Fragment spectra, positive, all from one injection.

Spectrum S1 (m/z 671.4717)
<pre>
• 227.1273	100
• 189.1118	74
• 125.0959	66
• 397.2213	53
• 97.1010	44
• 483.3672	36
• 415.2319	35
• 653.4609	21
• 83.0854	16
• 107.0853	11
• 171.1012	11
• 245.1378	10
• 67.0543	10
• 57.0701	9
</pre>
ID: Ion formula probably C37H67O10+. Observed at 9.1 min.
Peak formulas, by exact mass: 57.0701 C4H9+; 67.0543 C5H7+; 83.0854 C6H11+; 97.1010 C7H13+; 107.0853 C8H11+; 171.1012 C9H15O3+; 189.1118 C9H17O4+; 227.1273 C12H19O4+; 245.1378 C12H21O5+; 397.2213 C21H33O7+; 415.2319 C21H35O8+; 483.3672 C28H51O6+; 653.4609 C37H65O9+

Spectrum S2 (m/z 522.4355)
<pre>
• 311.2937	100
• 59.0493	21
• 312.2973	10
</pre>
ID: Ion formula C28H60NO7+; adduct and structure open. Much of the strong signal is not assigned to this ion. Observed at 9.1 min.

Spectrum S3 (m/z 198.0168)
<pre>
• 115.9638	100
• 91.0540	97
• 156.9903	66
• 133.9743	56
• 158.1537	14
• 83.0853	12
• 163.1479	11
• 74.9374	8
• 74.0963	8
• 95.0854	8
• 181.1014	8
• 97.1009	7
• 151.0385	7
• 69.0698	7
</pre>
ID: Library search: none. Formula: undetermined. Observed at 9.1 min.

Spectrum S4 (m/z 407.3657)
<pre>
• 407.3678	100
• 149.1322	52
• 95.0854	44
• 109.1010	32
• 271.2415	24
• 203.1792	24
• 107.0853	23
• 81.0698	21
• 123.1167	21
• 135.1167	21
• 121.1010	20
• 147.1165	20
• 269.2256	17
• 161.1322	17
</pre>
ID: Ion formula probably C30H47+. (p = 0.86). Observed at 9.1 min.
Peak formulas, by exact mass: 81.0698 C6H9+; 95.0854 C7H11+; 107.0853 C8H11+; 109.1010 C8H13+; 121.1010 C9H13+; 123.1167 C9H15+; 135.1167 C10H15+; 147.1165 C11H15+; 149.1322 C11H17+; 161.1322 C12H17+; 203.1792 C15H23+; 269.2256 C20H29+; 271.2415 C20H31+; 407.3678 C30H47+ precursor

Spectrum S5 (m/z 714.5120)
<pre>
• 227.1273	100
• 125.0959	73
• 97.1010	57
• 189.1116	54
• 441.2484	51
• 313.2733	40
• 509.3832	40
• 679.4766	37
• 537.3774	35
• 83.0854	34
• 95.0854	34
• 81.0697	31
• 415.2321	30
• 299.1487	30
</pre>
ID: Ion formula probably C39H72NO10+. Observed at 9.1 min.
Peak formulas, by exact mass: 81.0697 C6H9+; 83.0854 C6H11+; 95.0854 C7H11+; 97.1010 C7H13+; 189.1116 C9H17O4+; 227.1273 C12H19O4+; 299.1487 C15H23O6+; 313.2733 C19H37O3+; 415.2321 C21H35O8+; 441.2484 C23H37O8+; 509.3832 C30H53O6+; 537.3774 C31H53O7+; 679.4766 C39H67O9+

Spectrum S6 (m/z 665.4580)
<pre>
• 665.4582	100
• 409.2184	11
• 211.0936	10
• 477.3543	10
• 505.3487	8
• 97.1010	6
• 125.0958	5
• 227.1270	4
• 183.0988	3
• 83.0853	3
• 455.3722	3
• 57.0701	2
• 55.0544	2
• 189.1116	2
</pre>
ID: Ion formula probably C36H66NaO9+. Observed at 9.1 min.
Peak formulas, by exact mass: 55.0544 C4H7+; 57.0701 C4H9+; 83.0853 C6H11+; 97.1010 C7H13+; 183.0988 C8H16NaO3+; 189.1116 C9H17O4+; 211.0936 C9H16NaO4+; 227.1270 C12H19O4+; 409.2184 C20H34NaO7+; 455.3722 C27H51O5+; 477.3543 C27H50NaO5+; 505.3487 C28H50NaO6+; 665.4582 C36H66NaO9+ precursor

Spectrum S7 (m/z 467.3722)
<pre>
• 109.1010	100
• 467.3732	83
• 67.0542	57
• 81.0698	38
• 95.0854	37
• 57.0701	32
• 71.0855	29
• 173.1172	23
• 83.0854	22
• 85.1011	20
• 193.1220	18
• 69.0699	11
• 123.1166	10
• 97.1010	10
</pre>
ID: Ion formula probably C28H51O5+. (p = 0.81). Observed at 9.1 min.
Peak formulas, by exact mass: 57.0701 C4H9+; 67.0542 C5H7+; 69.0699 C5H9+; 71.0855 C5H11+; 81.0698 C6H9+; 83.0854 C6H11+; 85.1011 C6H13+; 95.0854 C7H11+; 97.1010 C7H13+; 109.1010 C8H13+; 123.1166 C9H15+; 173.1172 C9H17O3+; 193.1220 C12H17O2+; 467.3732 C28H51O5+ precursor

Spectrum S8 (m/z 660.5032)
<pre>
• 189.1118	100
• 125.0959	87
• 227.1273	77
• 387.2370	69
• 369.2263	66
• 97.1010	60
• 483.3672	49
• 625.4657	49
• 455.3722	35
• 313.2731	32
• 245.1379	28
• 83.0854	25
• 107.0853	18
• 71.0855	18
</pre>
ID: Ion formula probably C36H70NO9+. Observed at 9.1 min.
Peak formulas, by exact mass: 71.0855 C5H11+; 83.0854 C6H11+; 97.1010 C7H13+; 107.0853 C8H11+; 189.1118 C9H17O4+; 227.1273 C12H19O4+; 245.1379 C12H21O5+; 313.2731 C19H37O3+; 387.2370 C20H35O7+; 455.3722 C27H51O5+; 483.3672 C28H51O6+; 625.4657 C36H65O8+

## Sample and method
Source given for the study: built environment
Acquired on: Q Exactive
Study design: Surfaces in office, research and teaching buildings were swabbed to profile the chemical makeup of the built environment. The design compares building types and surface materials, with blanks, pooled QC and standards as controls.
Method: C18 positive ESI Q Exactive Plus
Surface location: floor_by_exit
Extract: 50% ethanol
Material: cloth surface swab
Setting: office building
Dataset: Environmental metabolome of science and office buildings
